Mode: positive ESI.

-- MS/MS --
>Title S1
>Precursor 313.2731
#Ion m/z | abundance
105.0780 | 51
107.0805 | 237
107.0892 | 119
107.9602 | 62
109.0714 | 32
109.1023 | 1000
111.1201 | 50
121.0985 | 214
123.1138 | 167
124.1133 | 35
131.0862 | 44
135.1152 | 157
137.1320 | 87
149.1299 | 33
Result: The ion is C19H37O3+. Eluted at 2.2 min. CE 20.

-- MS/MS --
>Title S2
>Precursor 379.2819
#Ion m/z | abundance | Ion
105.0703 | 153 | C8H9+
107.0487 | 160 | C7H7O+
107.0849 | 128 | C8H11+
109.1007 | 113 | C8H13+
113.0595 | 1000 | C6H9O2+
114.0629 | 92 | 
117.0702 | 97 | C9H9+
119.0844 | 105 | 
121.0646 | 78 | C8H9O+
121.1011 | 220 | 
131.0850 | 126 | C10H11+
133.1009 | 89 | C10H13+
135.1170 | 155 | 
145.1004 | 81 | C11H13+
Result: Ion formula probably C23H39O4+. This ion alone may not settle the call. Eluted at 2.3 min. CE 20.

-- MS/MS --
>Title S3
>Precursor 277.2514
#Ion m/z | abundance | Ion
105.0607 | 107 | 
105.0702 | 558 | C8H9+
107.0860 | 518 | C8H11+
109.0675 | 258 | 
109.1028 | 420 | 
110.1044 | 146 | 
119.0858 | 1000 | C9H11+
121.1014 | 398 | 
123.0823 | 265 | 
133.1015 | 329 | C10H13+
137.0948 | 157 | 
147.1175 | 182 | C11H15+
193.1652 | 107 | 
202.0818 | 180 | 
Result: Ion formula probably C19H33O+. This scan alone may not settle the call. Eluted at 2.4 min. CE 20.

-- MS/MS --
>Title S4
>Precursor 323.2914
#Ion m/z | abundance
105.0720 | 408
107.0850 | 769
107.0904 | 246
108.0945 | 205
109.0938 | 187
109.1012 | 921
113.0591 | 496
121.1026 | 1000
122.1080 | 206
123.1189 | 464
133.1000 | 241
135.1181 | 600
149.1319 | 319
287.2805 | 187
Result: Ion formula probably C21H39O2+. This scan alone may not settle the call. Eluted at 2.3 min. CE 20.

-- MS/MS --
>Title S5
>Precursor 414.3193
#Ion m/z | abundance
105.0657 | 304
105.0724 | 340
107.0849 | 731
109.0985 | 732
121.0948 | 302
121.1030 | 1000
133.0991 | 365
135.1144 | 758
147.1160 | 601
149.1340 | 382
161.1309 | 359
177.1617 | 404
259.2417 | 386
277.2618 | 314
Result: Ion formula probably C23H44NO5+. Much of the strong signal is not assigned to this ion. Eluted at 2.4 min. CE 20.

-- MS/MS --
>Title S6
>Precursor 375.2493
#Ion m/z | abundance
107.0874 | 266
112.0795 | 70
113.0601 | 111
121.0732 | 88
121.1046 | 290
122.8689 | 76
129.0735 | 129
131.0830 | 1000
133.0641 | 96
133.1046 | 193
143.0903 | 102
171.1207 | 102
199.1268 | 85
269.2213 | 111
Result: Ion formula probably C21H36NaO4+. Eluted at 2.0 min. CE 20.

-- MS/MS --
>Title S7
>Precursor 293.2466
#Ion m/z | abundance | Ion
105.0689 | 58 | C8H9+
107.0869 | 152 | 
109.1044 | 113 | 
111.1184 | 41 | 
113.0599 | 1000 | C6H9O2+
114.0656 | 74 | 
119.0889 | 43 | 
121.1008 | 305 | 
123.0820 | 42 | 
123.1168 | 57 | 
133.0977 | 41 | 
135.1184 | 146 | 
137.1368 | 34 | 
163.1501 | 58 | 
Result: Ion formula probably C19H33O2+. May be an in-source fragment. Eluted at 2.2 min. CE 20.

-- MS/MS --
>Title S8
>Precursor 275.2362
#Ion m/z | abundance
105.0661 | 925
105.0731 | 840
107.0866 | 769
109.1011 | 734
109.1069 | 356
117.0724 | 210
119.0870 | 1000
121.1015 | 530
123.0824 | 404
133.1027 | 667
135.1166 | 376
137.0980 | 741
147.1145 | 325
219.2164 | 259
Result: Ion formula probably C19H31O+. Much of the strong signal is not assigned to this ion. Eluted at 2.1 min. CE 20.

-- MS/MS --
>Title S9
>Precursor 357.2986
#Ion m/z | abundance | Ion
103.0343 | 22 | 
107.0857 | 136 | C8H11+
109.1008 | 233 | C8H13+
111.1180 | 73 | 
121.1012 | 158 | 
123.1162 | 110 | 
124.1225 | 23 | 
135.1164 | 58 | 
279.2676 | 1000 | C19H35O+ loss of C2H6O3
280.2693 | 277 | 
297.2553 | 24 | 
297.2762 | 214 | 
297.2878 | 80 | 
298.2839 | 107 | 
Result: Likely formula C21H40O4 ([M+H]+, ion C21H41O4+). This ion alone may not settle the call. Eluted at 2.7 min. CE 20.

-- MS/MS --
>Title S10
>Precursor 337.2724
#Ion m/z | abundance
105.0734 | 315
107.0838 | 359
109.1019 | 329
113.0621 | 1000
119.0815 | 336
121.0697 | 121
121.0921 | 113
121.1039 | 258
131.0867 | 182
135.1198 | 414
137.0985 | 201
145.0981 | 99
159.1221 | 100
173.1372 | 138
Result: The ion is C21H37O3+. Much of the strong signal is not assigned to this ion. Eluted at 2.1 min. CE 20.

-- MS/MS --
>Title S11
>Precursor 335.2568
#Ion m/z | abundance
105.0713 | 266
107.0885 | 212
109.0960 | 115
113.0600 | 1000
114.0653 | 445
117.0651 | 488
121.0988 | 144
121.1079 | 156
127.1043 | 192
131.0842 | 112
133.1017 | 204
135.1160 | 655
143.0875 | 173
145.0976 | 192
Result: Ion formula probably C21H35O3+. Eluted at 2.0 min. CE 20.

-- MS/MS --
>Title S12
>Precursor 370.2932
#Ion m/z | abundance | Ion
103.0416 | 82 | 
107.0783 | 112 | 
107.0876 | 235 | 
109.1018 | 1000 | C8H13+
111.1193 | 84 | 
113.0596 | 146 | C6H9O2+
121.1021 | 711 | 
123.1214 | 274 | 
133.1049 | 92 | 
135.1150 | 428 | 
135.1236 | 105 | 
137.1348 | 97 | 
149.1327 | 158 | C11H17+
257.2289 | 100 | 
Result: Ion formula probably C21H40NO4+. This ion alone may not settle the call. Eluted at 2.1 min. CE 20.

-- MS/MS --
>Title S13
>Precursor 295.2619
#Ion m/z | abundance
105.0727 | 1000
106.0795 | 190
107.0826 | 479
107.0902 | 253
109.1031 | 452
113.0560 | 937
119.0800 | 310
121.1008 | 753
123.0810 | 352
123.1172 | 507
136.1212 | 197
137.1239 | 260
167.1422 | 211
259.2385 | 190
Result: Ion formula probably C19H35O2+. Much of the strong signal is not assigned to this ion. Eluted at 2.4 min. CE 20.

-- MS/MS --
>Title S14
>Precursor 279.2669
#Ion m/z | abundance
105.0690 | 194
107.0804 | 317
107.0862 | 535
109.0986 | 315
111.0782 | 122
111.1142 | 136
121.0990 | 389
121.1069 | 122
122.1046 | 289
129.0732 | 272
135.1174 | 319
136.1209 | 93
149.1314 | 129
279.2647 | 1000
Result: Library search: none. No formula scored well. Eluted at 2.7 min. CE 20.

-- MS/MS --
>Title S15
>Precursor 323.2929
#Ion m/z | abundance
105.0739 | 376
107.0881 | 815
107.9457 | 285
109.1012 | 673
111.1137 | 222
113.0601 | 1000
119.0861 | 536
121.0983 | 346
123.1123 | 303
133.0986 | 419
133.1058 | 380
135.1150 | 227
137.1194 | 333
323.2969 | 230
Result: Ion formula probably C21H39O2+. Much of the strong signal is not assigned to this ion. Eluted at 2.8 min. CE 20.

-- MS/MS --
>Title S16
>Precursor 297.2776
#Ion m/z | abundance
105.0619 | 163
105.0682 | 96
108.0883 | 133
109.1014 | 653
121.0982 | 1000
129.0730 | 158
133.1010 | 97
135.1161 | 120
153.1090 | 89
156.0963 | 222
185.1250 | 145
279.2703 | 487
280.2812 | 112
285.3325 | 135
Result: The ion is C19H37O2+. Much of the strong signal is not assigned to this ion. Eluted at 2.7 min. CE 20.

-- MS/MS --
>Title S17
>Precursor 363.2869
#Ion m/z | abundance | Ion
105.0684 | 567 | 
107.0848 | 331 | C8H11+
109.1030 | 225 | 
117.0693 | 385 | C9H9+
119.0849 | 414 | C9H11+
121.1015 | 1000 | 
123.0797 | 225 | C8H11O+
131.0846 | 516 | C10H11+
133.1025 | 339 | 
135.1168 | 356 | 
145.1002 | 568 | C11H13+
159.1166 | 345 | C12H15+
173.1333 | 181 | C13H17+
247.2406 | 181 | C18H31+
Result: Ion formula probably C23H39O3+. Eluted at 2.5 min. CE 20.

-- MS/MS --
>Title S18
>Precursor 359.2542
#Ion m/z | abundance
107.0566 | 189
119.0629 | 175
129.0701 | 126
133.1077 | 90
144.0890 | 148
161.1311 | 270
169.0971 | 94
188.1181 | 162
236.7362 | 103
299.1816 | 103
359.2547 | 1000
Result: The ion is C21H36NaO3+. This ion alone may not settle the call. Eluted at 2.1 min. CE 20.

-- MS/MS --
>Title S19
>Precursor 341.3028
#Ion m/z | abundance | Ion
109.1009 | 1000 | C8H13+
110.0995 | 40 | 
110.1053 | 106 | 
111.1076 | 122 | 
111.1182 | 175 | 
112.1222 | 38 | 
123.1173 | 285 | 
124.1244 | 28 | 
137.1339 | 53 | 
151.1484 | 20 | 
159.1073 | 43 | 
165.1562 | 37 | 
281.2823 | 70 | C19H37O+ loss of C2H4O2
282.2857 | 29 | 
Result: Ion formula probably C21H41O3+. This ion alone may not settle the call. Eluted at 2.7 min. CE 20.

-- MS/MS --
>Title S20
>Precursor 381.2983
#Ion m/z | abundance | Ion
105.0694 | 56 | C8H9+
107.0493 | 70 | C7H7O+
107.0866 | 47 | C8H11+
109.1010 | 85 | C8H13+
113.0595 | 1000 | C6H9O2+
114.0637 | 76 | 
119.0853 | 44 | C9H11+
121.1015 | 93 | 
131.0853 | 54 | C10H11+
133.0998 | 56 | 
135.1168 | 53 | 
145.1013 | 42 | C11H13+
221.1914 | 53 | C15H25O+
303.2706 | 69 | 
Result: Ion formula probably C23H41O4+. This ion alone may not settle the call. Eluted at 2.6 min. CE 20.

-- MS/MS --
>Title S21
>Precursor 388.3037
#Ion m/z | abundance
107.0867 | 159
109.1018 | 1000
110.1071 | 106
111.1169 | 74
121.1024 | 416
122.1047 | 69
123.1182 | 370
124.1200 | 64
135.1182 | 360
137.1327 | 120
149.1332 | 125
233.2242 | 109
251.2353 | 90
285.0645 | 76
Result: Ion formula probably C21H42NO5+. This ion alone may not settle the call. Eluted at 2.1 min. CE 20.

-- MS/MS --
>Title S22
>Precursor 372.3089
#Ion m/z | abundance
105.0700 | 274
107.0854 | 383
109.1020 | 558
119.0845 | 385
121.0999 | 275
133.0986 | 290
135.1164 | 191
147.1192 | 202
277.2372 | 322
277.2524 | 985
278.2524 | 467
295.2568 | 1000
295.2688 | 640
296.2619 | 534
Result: Likely formula C21H38O4 ([M+NH4]+, ion C21H42NO4+). Eluted at 2.4 min. CE 20.

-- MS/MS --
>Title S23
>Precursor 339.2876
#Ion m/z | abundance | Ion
105.0715 | 55 | 
107.0852 | 376 | C8H11+
108.0869 | 47 | 
109.1009 | 1000 | C8H13+
110.1073 | 110 | 
111.0836 | 75 | 
121.1004 | 881 | 
122.0992 | 90 | 
123.1164 | 355 | 
124.1191 | 85 | 
135.1181 | 382 | 
136.1205 | 74 | 
149.1285 | 136 | 
320.2473 | 151 | 
Result: Ion formula probably C21H39O3+. This scan alone may not settle the call. Eluted at 2.4 min. CE 20.

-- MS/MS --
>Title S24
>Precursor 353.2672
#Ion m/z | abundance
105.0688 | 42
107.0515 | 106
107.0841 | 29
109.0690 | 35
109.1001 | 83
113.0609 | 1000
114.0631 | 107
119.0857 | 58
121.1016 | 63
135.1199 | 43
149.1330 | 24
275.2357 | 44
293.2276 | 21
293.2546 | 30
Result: The ion is C21H37O4+. This ion alone may not settle the call. Eluted at 2.2 min. CE 20.

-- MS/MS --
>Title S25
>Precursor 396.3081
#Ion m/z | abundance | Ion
105.0704 | 122 | C8H9+
107.0483 | 212 | C7H7O+
107.0849 | 146 | C8H11+
109.1007 | 144 | C8H13+
113.0597 | 1000 | C6H9O2+
117.0711 | 95 | 
119.0857 | 147 | C9H11+
121.1010 | 234 | 
131.0852 | 131 | C10H11+
133.1003 | 134 | C10H13+
135.1163 | 147 | 
147.1170 | 109 | C11H15+
219.2089 | 87 | 
301.2515 | 122 | C21H33O+ loss of C2H9NO3
Result: Likely formula C23H38O4 ([M+NH4]+, ion C23H42NO4+). Eluted at 2.3 min. CE 20.
Structure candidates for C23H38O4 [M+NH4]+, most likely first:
Persenone A, CCCCCC=CCC=CCCCCCC=CC(=O)CC(O)COC(C)=O: 0.32
CCC=CC=CC=CCCCCCCCCC1(C)CC(C)(CC(=O)O)OO1: 0.10
CCCC=CC=CCCCCCCCCC1(C)CC2(C)OC(=O)CC2OO1: 0.04
something else: 0.54

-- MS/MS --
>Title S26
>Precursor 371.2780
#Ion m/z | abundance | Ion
105.0688 | 68 | 
107.0873 | 262 | 
109.1019 | 1000 | C8H13+
110.1077 | 79 | 
111.1196 | 73 | 
113.0587 | 164 | C6H9O2+
121.1017 | 429 | 
121.1083 | 107 | 
123.1147 | 107 | 
123.1224 | 124 | 
135.1168 | 363 | 
137.1303 | 90 | 
149.1314 | 66 | C11H17+
151.1472 | 92 | C11H19+
Result: Ion formula probably C21H39O5+. This scan alone may not settle the call. Eluted at 2.1 min. CE 20.

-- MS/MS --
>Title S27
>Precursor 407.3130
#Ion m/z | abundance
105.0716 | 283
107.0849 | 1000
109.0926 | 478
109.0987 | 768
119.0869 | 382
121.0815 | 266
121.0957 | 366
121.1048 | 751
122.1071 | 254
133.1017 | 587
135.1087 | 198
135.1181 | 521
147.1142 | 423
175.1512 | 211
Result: The ion is C25H43O4+. Much of the strong signal is not assigned to this ion. Eluted at 2.7 min. CE 20.

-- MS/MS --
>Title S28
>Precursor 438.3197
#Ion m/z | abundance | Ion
105.0699 | 526 | C8H9+
107.0483 | 366 | C7H7O+
107.0831 | 400 | 
109.1022 | 294 | C8H13+
117.0689 | 390 | C9H9+
119.0868 | 335 | 
121.1022 | 1000 | 
131.0847 | 427 | C10H11+
133.0995 | 457 | 
135.1150 | 623 | 
157.1014 | 332 | C12H13+
159.1176 | 311 | C12H15+
171.1138 | 302 | 
173.1324 | 274 | C13H17+
Result: Ion formula probably C25H44NO5+. Eluted at 2.5 min. CE 20.

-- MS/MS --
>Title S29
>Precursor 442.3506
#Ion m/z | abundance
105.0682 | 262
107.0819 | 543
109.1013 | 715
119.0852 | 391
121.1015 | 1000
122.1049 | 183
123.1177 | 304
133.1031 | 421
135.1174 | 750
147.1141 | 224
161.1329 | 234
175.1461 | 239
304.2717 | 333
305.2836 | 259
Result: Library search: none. No formula scored well. By mass alone: 161.1329 C12H17+, 119.0852 C9H11+, 109.1013 C8H13+. Eluted at 2.7 min. CE 20.

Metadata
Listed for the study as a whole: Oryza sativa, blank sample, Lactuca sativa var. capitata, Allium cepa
Instrument: Waters Xevo G2 Q-Tof
Sample metadata: organism: Persea americana; tissue: fruit storage parenchyma(fruit flesh)
Study: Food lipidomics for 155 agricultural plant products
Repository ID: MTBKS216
